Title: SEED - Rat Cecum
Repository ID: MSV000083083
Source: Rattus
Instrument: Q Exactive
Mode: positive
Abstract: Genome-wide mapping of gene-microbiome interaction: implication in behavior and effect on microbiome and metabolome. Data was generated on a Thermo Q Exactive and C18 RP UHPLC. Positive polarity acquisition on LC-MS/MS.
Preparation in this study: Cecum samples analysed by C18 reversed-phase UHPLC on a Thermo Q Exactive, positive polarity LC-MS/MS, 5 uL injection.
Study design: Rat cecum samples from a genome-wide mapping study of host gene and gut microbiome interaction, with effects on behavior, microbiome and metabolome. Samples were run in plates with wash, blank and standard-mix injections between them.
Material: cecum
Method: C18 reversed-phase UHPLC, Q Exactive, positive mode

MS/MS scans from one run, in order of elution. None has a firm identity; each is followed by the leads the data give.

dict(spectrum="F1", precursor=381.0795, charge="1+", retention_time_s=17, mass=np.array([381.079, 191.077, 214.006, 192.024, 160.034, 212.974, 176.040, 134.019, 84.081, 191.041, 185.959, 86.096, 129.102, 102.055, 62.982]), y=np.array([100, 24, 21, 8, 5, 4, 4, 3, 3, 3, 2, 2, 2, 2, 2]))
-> Likely inorganic or metal-containing ion. A better scan would help confirm this. (p = 0.78)

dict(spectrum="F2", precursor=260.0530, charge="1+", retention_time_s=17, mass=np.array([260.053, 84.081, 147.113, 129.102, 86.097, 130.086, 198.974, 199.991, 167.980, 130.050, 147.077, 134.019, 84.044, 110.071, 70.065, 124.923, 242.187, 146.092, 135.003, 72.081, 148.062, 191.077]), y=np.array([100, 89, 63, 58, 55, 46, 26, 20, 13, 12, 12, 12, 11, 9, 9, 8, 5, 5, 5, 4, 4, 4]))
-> Best ion formula, uncertain: C11H11NNaO5+. Another ion of the same compound would help confirm this.

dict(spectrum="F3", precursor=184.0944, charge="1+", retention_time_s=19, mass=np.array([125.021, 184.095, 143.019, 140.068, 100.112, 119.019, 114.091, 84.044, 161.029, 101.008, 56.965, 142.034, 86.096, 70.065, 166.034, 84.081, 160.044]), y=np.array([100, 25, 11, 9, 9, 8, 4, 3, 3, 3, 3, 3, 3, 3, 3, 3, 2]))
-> [M+Na]+ of C7H15NO3; best candidate, uncertain: Carnitine, C[N+](C)(C)CC(O)CC(=O)O. A better scan would help confirm this. (p = 0.64).
Ranked candidates for C7H16NO3 [M+Na]+: Carnitine, C[N+](C)(C)CC(O)CC(=O)O 0.64; none of these 0.36
Peaks: 100.112 C6H14N+ (loss of CHNaO3); 125.021 C4H6NaO3+ (loss of C3H9N); 140.068 C5H11NNaO2+ (loss of C2H4O); 184.095 precursor

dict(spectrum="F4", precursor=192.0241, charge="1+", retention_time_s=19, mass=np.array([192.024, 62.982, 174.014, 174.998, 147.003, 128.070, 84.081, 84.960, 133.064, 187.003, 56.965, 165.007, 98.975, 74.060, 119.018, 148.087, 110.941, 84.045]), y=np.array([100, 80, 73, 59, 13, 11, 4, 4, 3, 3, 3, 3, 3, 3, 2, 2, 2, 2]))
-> Neutral losses: NH3 to 174.998, H2O to 174.014, CH3NO to 147.003, C5H7NO3 to 62.982.

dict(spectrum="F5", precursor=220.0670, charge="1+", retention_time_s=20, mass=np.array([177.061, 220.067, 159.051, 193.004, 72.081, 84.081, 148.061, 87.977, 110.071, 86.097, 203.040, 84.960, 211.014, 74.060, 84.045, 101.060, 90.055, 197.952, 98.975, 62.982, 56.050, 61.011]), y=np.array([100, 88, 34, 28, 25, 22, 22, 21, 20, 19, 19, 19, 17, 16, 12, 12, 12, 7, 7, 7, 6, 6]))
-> Neutral losses: NH3 to 203.040, HNCO to 177.061.

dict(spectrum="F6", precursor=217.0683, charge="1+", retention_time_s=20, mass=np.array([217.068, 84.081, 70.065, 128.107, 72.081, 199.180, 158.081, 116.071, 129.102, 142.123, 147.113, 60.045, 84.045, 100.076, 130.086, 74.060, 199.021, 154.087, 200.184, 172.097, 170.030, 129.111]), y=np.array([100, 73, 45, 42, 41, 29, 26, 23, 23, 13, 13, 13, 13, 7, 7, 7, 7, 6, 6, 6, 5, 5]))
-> By mass alone: 84.045 C4H6NO+, 74.060 C3H8NO+, 70.065 C4H8N+, 60.045 C2H6NO+. Commonly read as 84.045 (glutamate or glutamine fragment), 70.065 (proline immonium), though other structures fit.

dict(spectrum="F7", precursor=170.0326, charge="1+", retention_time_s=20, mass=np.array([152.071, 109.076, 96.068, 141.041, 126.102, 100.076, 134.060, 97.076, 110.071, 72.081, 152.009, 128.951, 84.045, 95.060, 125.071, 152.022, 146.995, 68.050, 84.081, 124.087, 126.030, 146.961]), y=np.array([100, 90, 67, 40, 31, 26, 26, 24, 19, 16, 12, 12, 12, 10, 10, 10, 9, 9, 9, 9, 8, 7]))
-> Best ion formula, uncertain: C4H9KN3O2+. Another ion of the same compound would help confirm this. Some main peaks are unassigned, so the spectrum may be mixed.

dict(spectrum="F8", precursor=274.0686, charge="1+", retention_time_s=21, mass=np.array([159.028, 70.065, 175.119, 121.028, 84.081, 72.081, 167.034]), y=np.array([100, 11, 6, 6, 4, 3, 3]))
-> Best ion formula, uncertain: C9H17KNO6+. Another ion of the same compound would help confirm this.

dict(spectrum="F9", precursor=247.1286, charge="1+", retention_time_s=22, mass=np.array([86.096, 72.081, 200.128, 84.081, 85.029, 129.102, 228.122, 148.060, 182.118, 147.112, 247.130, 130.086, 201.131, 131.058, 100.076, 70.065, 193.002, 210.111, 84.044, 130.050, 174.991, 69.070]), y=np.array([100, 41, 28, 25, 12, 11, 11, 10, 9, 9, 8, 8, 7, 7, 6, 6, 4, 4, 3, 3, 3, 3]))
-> [M+H]+ of C10H18N2O5; a weak lead is aspartylleucine, CC(C)CC(NC(=O)C(N)CC(=O)O)C(=O)O or something close to it. Likely class: Carboxylic acids and derivatives. (p = 0.57).
Peaks: 70.065 C4H8N+; 72.081 C4H10N+; 84.081 C5H10N+; 85.029 C4H5O2+; 86.096 C5H12N+; 100.076 C5H10NO+; 129.102 C6H13N2O+; 130.086 C6H12NO2+; 147.112 C6H15N2O2+; 148.060 C5H10NO4+ (loss of C5H9NO); 247.130 precursor

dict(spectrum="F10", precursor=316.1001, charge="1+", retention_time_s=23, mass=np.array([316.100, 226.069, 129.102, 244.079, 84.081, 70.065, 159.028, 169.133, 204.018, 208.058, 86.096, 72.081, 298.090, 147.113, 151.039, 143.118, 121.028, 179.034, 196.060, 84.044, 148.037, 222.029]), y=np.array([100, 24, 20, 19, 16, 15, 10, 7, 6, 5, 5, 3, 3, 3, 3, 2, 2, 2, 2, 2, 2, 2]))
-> Likely N-Acetylmuramic Acid, CC(=O)NC1C(O)OC(CO)C(O)C1OC(C)C(=O)O (C11H19NO8, [M+Na]+). Likely class: Organooxygen compounds. (p = 0.75).
Ranked candidates for C11H19NO8 [M+Na]+: N-Acetylmuramic Acid, CC(=O)NC1C(O)OC(CO)C(O)C1OC(C)C(=O)O 0.86; none of these 0.14
Peaks: 70.065 C4H8N+; 72.081 C4H10N+; 84.044 C4H6NO+; 84.081 C5H10N+; 86.096 C5H12N+; 121.028 C7H5O2+; 148.037 C6H7NNaO2+; 151.039 C8H7O3+; 179.034 C9H7O4+; 196.060 C9H10NO4+; 208.058 C8H11NNaO4+; 226.069 C8H13NNaO5+ (loss of C3H6O3); 244.079 C8H15NNaO6+ (loss of C3H4O2); 298.090 C11H17NNaO7+ (loss of H2O); 316.100 precursor

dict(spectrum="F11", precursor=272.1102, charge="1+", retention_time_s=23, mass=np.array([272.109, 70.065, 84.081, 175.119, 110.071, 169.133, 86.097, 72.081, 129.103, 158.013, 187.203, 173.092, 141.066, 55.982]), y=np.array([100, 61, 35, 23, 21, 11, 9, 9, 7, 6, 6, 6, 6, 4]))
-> By mass alone: 141.066 C6H9N2O2+, 129.103 C6H13N2O+, 110.071 C5H8N3+, 86.097 C5H12N+, 84.081 C5H10N+, 72.081 C4H10N+, 70.065 C4H8N+. Commonly read as 110.071 (histidine immonium), 84.081 (lysine or pipecolate immonium), 70.065 (proline immonium), though other structures fit.

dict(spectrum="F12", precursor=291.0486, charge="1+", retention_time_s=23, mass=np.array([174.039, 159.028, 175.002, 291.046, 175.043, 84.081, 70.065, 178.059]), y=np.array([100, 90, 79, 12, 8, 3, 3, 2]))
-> Ranked ion formulas (unconfirmed): C8H12N4O6P+ (84% of fragment height).

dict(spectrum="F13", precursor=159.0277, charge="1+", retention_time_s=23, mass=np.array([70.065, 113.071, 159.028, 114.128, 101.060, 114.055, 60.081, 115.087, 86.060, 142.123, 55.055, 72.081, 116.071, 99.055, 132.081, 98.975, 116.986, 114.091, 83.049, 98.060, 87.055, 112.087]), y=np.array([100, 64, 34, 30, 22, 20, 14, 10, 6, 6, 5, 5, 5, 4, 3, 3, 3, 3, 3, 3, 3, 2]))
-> Ion formula C5H4N4NaO+; adduct and structure open. May be an in-source fragment. Some main peaks are unassigned, so the spectrum may be mixed.

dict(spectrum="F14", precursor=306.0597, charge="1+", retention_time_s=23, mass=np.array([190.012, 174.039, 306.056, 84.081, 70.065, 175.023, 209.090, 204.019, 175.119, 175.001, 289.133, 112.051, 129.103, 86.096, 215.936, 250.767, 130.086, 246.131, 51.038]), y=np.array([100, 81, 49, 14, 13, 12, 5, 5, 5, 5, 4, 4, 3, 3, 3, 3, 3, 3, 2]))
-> [M+K]+ of C10H13N5O4; best candidate, uncertain: Adenosine, Nc1ncnc2c1ncn2C1OC(CO)C(O)C1O. Another ion of the same compound would help confirm this. (p = 0.58).
Peaks: 70.065 C4H8N+; 84.081 C5H10N+; 175.001 C5H4KN4O+; 190.012 C5H5KN5O+

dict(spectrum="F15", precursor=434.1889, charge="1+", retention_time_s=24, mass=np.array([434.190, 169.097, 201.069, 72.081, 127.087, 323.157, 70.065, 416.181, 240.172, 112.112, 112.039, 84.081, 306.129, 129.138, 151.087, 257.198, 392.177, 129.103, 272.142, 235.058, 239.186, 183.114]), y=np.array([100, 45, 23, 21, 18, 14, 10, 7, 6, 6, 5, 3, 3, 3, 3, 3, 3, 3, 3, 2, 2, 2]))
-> Likely formula C17H31N5O4S2 ([M+H]+, ion C17H32N5O4S2+). Likely class: Carboxylic acids and derivatives. (p = 0.86).
Peaks: 70.065 C4H8N+; 72.081 C4H10N+; 84.081 C5H10N+; 112.039 C5H6NO2+; 112.112 C7H14N+; 127.087 C6H11N2O+; 129.103 C6H13N2O+; 129.138 C7H17N2+; 151.087 C8H11N2O+; 169.097 C8H13N2O2+; 239.186 C12H23N4O+; 240.172 C12H22N3O2+; 257.198 C12H25N4O2+; 272.142 C12H22N3O2S+; 323.157 C12H27N4O2S2+; 392.177 C15H30N5O3S2+ (loss of C2H2O); 434.190 precursor
